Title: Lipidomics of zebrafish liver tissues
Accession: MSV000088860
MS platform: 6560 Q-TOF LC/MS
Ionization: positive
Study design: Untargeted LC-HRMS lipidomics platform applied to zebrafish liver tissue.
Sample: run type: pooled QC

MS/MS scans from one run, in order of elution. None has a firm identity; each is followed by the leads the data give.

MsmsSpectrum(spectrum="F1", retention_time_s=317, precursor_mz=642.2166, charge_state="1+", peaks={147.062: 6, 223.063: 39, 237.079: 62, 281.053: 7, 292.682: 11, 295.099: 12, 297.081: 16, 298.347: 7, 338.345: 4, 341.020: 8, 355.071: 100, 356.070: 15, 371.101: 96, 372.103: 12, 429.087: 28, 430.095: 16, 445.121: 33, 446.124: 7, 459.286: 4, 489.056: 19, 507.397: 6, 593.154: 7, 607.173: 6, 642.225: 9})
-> Likely siloxane background ion.

MsmsSpectrum(spectrum="F2", retention_time_s=318, precursor_mz=360.3679, charge_state="1+", peaks={91.054: (9, "C7H7+"), 92.057: 1, 268.299: (6, "C18H38N+ loss of C7H8"), 321.307: 1, 360.363: (100, "C25H46N+ precursor")})
-> Ion formula probably C25H46N+. This scan alone may not settle the call.
Structure candidates for C25H46N [M]+, most likely first: Cetalkonium, CCCCCCCCCCCCCCCC[N+](C)(C)Cc1ccccc1: 37%; other: 63%

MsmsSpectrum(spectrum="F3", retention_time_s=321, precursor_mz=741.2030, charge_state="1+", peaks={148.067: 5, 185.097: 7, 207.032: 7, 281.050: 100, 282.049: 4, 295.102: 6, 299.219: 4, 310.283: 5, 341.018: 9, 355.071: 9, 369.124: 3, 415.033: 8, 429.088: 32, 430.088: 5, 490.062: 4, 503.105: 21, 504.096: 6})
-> Likely siloxane background ion.

MsmsSpectrum(spectrum="F4", retention_time_s=324, precursor_mz=396.3369, charge_state="1+", peaks={71.086: (13, "C5H11+"), 89.058: 40, 93.072: 4, 128.953: 3, 133.055: 4, 133.087: (37, "C6H13O3+"), 134.089: 15, 151.094: 3, 195.118: 11, 239.149: (100, "C10H23O6+ loss of C10H23N"), 240.140: 4, 298.255: 6, 379.306: (30, "C20H43O6+ loss of NH3")})
-> [M+NH4]+ of C20H42O6; a weak lead is 2-[2-[2-[2-(2-decoxyethoxy)ethoxy]ethoxy]ethoxy]ethanol, CCCCCCCCCCOCCOCCOCCOCCOCCO or something close to it. Class: Organooxygen compounds.
Structure candidates for C20H42O6 [M+NH4]+, most likely first: 2-[2-[2-[2-(2-decoxyethoxy)ethoxy]ethoxy]ethoxy]ethanol, CCCCCCCCCCOCCOCCOCCOCCOCCO: 34%; CCCCC(C)CCCCOCCOCCOCCOCCOCCO: 6%; CCCCCC(CCC)COCCOCCOCCOCCOCCO: 4%; other: 56%

MsmsSpectrum(spectrum="F5", retention_time_s=342, precursor_mz=401.2924, charge_state="1+", peaks={165.127: (17, "C11H17O+"), 184.203: 3, 283.266: 10, 401.287: (100, "C20H42NaO6+ precursor")})
-> Ion formula probably C20H42NaO6+. This ion alone may not settle the call.

MsmsSpectrum(spectrum="F6", retention_time_s=346, precursor_mz=416.4304, charge_state="1+", peaks={91.054: (34, "C7H7+"), 109.099: 11, 137.055: 9, 256.123: 13, 283.115: 8, 300.291: 7, 324.362: (18, "C22H46N+ loss of C7H8"), 416.424: (100, "C29H54N+ precursor")})
-> Ion formula probably C29H54N+. This scan alone may not settle the call.
Structure candidates, most likely first: benzyl-icosyl-dimethylazanium, CCCCCCCCCCCCCCCCCCCC[N+](C)(C)Cc1ccccc1 as [M]+: 7%; N-benzyldocosan-1-amine, CCCCCCCCCCCCCCCCCCCCCCNCc1ccccc1 as [M+H]+: 5%; N-benzyl-20-methylhenicosan-1-amine, CC(C)CCCCCCCCCCCCCCCCCCCNCc1ccccc1 as [M+H]+: 4%; other: 84%

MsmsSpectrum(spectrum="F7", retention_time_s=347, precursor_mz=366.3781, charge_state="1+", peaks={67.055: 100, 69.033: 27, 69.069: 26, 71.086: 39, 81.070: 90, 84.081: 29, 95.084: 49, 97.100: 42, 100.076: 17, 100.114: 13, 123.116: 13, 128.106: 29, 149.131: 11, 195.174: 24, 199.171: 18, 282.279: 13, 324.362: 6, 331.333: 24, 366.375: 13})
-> Small ions: 97.100 C7H13+, 84.081 C5H10N+, 81.070 C6H9+, 71.086 C5H11+, 69.069 C5H9+. Commonly read as 84.081 (lysine or pipecolate immonium), though other structures fit. No formula scored well. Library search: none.

MsmsSpectrum(spectrum="F8", retention_time_s=361, precursor_mz=778.5453, charge_state="1+", peaks={80.055: 6, 184.072: (15, "C5H15NO4P+"), 223.061: (3, "C11H11O5+"), 281.053: 3, 286.944: 3, 371.102: (2, "C20H20O5P+"), 372.102: 1, 412.290: 2, 429.089: 1, 443.251: 1, 445.120: 6, 446.117: 1, 450.299: (2, "C22H45NO6P+"), 500.311: (1, "C26H47NO6P+"), 521.096: 3, 595.465: 3, 596.473: 1, 599.383: 1, 647.701: 1, 670.373: 2, 719.459: (13, "C41H68O8P+ loss of C3H9N"), 720.454: (1, "C40H67NO8P+ loss of C4H10"), 738.259: 3, 753.519: 2, 778.536: (100, "C44H77NO8P+ precursor")})
-> Likely the lipid PC 36:6 (C44H76NO8P, [M+H]+).

MsmsSpectrum(spectrum="F9", retention_time_s=367, precursor_mz=484.3904, charge_state="1+", peaks={73.063: 25, 85.101: (7, "C6H13+"), 89.061: (100, "C4H9O2+"), 133.086: (50, "C6H13O3+"), 135.101: (8, "C6H15O3+"), 177.115: (15, "C11H15NO+•"), 178.117: 13, 223.153: (12, "C10H23O5+"), 227.083: 74, 227.832: 2, 245.187: 25, 283.173: 10, 327.202: (72, "C14H31O8+ loss of C10H23N"), 343.127: 10, 359.144: 12, 467.357: (93, "C24H51O8+ loss of NH3"), 468.363: 15})
-> [M+NH4]+ of C24H50O8; a weak lead is CCCCCCCCCCOCCOCCOCCOCCOCCOCCOCCO or something close to it. Class: Organooxygen compounds.
Structure candidates for C24H50O8 [M+NH4]+, most likely first: CCCCCCCCCCOCCOCCOCCOCCOCCOCCOCCO: 28%; CCCCCC(CCC)COCCOCCOCCOCCOCCOCCOCCO: 6%; CC(C)CCCCCCCOCCOCCOCCOCCOCCOCCOCCO: 3%; other: 63%

MsmsSpectrum(spectrum="F10", retention_time_s=375, precursor_mz=804.5599, charge_state="1+", peaks={86.096: (17, "C5H12N+"), 125.060: (7, "C7H9O2+"), 131.087: 5, 146.982: (12, "C2H5NaO4P+"), 184.074: 23, 355.064: 2, 367.191: 2, 429.089: 1, 489.056: 2, 597.486: 7, 598.481: 2, 621.487: 24, 622.491: 8, 623.501: 3, 645.484: 2, 672.512: 2, 695.457: (2, "C37H69NaO8P+ loss of C7H11N"), 721.473: (3, "C39H71NaO8P+ loss of C5H9N"), 722.469: 2, 745.479: (58, "C41H71NaO8P+ loss of C3H9N"), 746.477: (8, "C40H70NNaO8P+ loss of C4H10"), 754.527: 3, 769.478: 7, 770.478: 3, 780.549: 39, 781.558: 5, 800.561: 3, 804.553: (100, "C44H80NNaO8P+ precursor")})
-> Likely the lipid PC 36:4 (C44H80NO8P, [M+Na]+).

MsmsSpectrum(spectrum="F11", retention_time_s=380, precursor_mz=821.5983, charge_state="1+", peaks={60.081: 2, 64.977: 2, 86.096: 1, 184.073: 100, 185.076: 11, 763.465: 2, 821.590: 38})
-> Ion formula probably C47H83NO8P+.

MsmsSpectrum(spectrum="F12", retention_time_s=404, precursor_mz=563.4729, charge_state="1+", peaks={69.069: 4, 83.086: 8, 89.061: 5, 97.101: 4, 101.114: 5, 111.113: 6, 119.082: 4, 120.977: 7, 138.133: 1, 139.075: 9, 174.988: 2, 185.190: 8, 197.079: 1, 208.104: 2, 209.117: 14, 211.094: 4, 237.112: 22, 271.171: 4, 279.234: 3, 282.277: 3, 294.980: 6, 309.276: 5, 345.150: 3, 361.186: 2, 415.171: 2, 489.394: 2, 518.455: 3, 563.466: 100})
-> Ion formula probably C33H64NaO5+. This ion alone may not settle the call.

MsmsSpectrum(spectrum="F13", retention_time_s=443, precursor_mz=335.2837, charge_state="1+", peaks={71.085: (21, "C5H11+"), 89.060: 100, 133.085: 45, 177.110: 26, 195.121: 13})
-> C18H39O5+; most likely C18H38O5 as [M+H]+. No structure assigned. This scan alone may not settle the call.
Structure candidates for C18H38O5 [M+H]+, most likely first: 2-[2-[2-(2-decoxyethoxy)ethoxy]ethoxy]ethanol, CCCCCCCCCCOCCOCCOCCOCCO: 39%; 1-[2-[2-[2-(2-pentoxyethoxy)ethoxy]ethoxy]ethoxy]pentane, CCCCCOCCOCCOCCOCCOCCCCC: 3%; other: 58%

MsmsSpectrum(spectrum="F14", retention_time_s=458, precursor_mz=396.3369, charge_state="1+", peaks={71.084: 4, 73.045: 3, 85.100: (10, "C6H13+"), 87.041: 8, 89.060: (83, "C4H9O2+"), 133.085: (54, "C6H13O3+"), 151.096: (5, "C6H15O4+"), 177.113: (5, "C8H17O4+"), 195.131: 8, 239.150: 100, 240.151: 7, 379.306: (21, "C20H43O6+ loss of NH3"), 396.334: (17, "C20H46NO6+ precursor")})
-> C20H46NO6+; most likely C20H42O6 as [M+NH4]+. No structure assigned. Class: Organooxygen compounds.
Structure candidates for C20H42O6 [M+NH4]+, most likely first: 2-[2-[2-[2-(2-decoxyethoxy)ethoxy]ethoxy]ethoxy]ethanol, CCCCCCCCCCOCCOCCOCCOCCOCCO: 56%; CCCCC(C)CCCCOCCOCCOCCOCCOCCO: 6%; CCCCCC(CCC)COCCOCCOCCOCCOCCO: 4%; other: 34%

MsmsSpectrum(spectrum="F15", retention_time_s=483, precursor_mz=978.8578, charge_state="1+", peaks={83.085: (11, "C6H11+"), 121.049: (45, "C4H9O4+"), 121.099: 21, 157.103: 6, 179.179: (15, "C13H23+"), 185.127: 7, 201.162: 14, 215.179: (19, "C16H23+"), 311.235: (42, "C22H31O+"), 359.216: 9, 367.312: 12, 395.354: 5, 491.420: 21, 519.804: 20, 543.440: (9, "C35H59O4+"), 623.505: (18, "C41H67O4+"), 633.581: (100, "C41H77O4+"), 634.580: (9, "C40H76NO4+"), 651.530: (8, "C43H71O4+"), 652.534: 8, 677.558: (16, "C41H75NO6+•"), 705.575: 35, 706.582: 14, 961.825: (11, "C63H109O6+ loss of NH3"), 978.850: (29, "C63H112NO6+ precursor")})
-> Composition C63H112NO6+; not identified further. This scan alone may not settle the call.

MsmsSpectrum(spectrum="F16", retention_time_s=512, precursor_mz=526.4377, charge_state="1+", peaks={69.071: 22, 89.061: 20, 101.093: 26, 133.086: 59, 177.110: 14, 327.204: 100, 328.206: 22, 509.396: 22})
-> Ion formula probably C27H60NO8+. This scan alone may not settle the call.

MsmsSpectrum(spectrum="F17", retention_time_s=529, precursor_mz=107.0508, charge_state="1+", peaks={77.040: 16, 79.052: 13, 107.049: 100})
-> Composition C7H7O+; not identified further. This scan alone may not settle the call.

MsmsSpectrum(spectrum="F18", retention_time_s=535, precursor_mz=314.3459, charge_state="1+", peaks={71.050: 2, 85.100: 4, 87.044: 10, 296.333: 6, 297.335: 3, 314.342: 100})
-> Ion formula probably C20H44NO+. This scan alone may not settle the call.

MsmsSpectrum(spectrum="F19", retention_time_s=546, precursor_mz=286.3144, charge_state="1+", peaks={69.070: (3, "C5H9+"), 144.102: 3, 167.032: 6, 268.299: (11, "C18H38N+ loss of H2O"), 286.311: (100, "C18H40NO+ precursor")})
-> Likely the lipid SPB 18:0;O (C18H39NO, [M+H]+).
